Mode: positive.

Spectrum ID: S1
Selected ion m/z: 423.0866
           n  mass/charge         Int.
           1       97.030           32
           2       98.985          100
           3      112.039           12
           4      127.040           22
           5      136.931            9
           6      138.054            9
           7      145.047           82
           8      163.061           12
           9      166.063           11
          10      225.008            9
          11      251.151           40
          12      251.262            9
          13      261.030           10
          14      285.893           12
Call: Tentative composition C12H24O14P+. This scan alone may not settle the call. Retention 344 s.
Peak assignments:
97.030 = C5H5O2+
98.985 = H4O4P+
127.040 = C6H7O3+
163.061 = C6H11O5+

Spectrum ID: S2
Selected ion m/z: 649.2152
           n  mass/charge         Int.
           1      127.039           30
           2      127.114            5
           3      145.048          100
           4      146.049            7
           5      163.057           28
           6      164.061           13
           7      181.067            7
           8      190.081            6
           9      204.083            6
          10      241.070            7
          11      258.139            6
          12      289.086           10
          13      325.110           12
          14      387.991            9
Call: Tentative composition C24H41O20+. Retention 346 s.
Peak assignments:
127.039 = C6H7O3+
145.048 = C6H9O4+
181.067 = C13H9O+
241.070 = C11H13O6+
289.086 = C19H13O3+

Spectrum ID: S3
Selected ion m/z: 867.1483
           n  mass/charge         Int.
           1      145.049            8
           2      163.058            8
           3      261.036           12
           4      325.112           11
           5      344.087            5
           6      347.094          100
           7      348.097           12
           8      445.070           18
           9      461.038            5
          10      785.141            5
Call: Tentative composition C24H46NaO28P2+. Retention 357 s.
Structure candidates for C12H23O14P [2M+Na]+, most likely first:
maltose 1-phosphate, O=P(O)(O)OC1OC(CO)C(OC2OC(CO)C(O)C(O)C2O)C(O)C1O: 0.14
O=P(O)(O)OC1OC(CO)C(O)C(O)C1OC1OC(CO)C(O)C(O)C1O: 0.08
O=P(O)(O)OC1OC(COC2OC(CO)C(O)C(O)C2O)C(O)C(O)C1O: 0.04
none of these: 0.74

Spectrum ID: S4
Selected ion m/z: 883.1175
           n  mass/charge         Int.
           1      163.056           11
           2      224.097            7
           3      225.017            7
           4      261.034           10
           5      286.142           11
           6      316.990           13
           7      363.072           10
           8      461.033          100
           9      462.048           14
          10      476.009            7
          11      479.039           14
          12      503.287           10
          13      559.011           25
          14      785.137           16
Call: Mass differences fit H3PO4 to 785.137, C12H20O10 to 559.011. Retention 379 s.

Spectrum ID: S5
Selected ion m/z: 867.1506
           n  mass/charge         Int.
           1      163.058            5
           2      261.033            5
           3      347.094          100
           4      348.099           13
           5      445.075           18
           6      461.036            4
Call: Tentative composition C24H46NaO28P2+. Retention 387 s.
Structure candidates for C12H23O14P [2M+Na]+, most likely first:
maltose 1-phosphate, O=P(O)(O)OC1OC(CO)C(OC2OC(CO)C(O)C(O)C2O)C(O)C1O: 0.14
O=P(O)(O)OC1OC(CO)C(O)C(O)C1OC1OC(CO)C(O)C(O)C1O: 0.08
O=P(O)(O)OC1OC(COC2OC(CO)C(O)C(O)C2O)C(O)C(O)C1O: 0.04
none of these: 0.74

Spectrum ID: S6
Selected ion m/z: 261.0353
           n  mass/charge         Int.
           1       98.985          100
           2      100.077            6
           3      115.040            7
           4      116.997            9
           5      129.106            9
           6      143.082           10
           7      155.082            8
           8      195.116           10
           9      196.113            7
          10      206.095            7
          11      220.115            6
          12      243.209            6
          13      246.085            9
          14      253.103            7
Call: Likely formula C6H13O9P ([M+H]+, ion C6H14O9P+). Retention 388 s.
Peak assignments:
98.985 = H4O4P+
115.040 = C5H7O3+

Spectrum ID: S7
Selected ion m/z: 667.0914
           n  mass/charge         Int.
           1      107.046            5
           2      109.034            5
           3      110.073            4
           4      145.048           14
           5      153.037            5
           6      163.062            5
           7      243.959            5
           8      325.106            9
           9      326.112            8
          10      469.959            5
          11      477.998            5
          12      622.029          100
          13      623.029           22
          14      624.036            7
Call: Mass differences fit C2H7N to 622.029. Retention 430 s.

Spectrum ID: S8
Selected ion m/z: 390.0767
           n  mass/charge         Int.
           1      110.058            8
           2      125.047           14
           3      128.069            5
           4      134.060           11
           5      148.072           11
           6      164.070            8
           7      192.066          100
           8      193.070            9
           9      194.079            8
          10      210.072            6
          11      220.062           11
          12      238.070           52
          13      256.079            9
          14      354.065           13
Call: Likely formula C11H20NO12P ([M+H]+, ion C11H21NO12P+). Retention 446 s.
Peak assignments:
110.058 = C6H8NO+
128.069 = C6H10NO2+
134.060 = C8H8NO+
164.070 = C9H10NO2+
192.066 = C10H10NO3+
Structure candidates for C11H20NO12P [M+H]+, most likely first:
O=C(O)CCC(NCC(=O)C(O)C(O)C(O)COP(=O)(O)O)C(=O)O (in silico): 0.12
none of these: 0.88

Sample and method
Source given for the study: Colostethus panamansis
Instrument: maXis
Extract: ethyl acetate
Medium: R2A broth
Setting: ventral skin
Project: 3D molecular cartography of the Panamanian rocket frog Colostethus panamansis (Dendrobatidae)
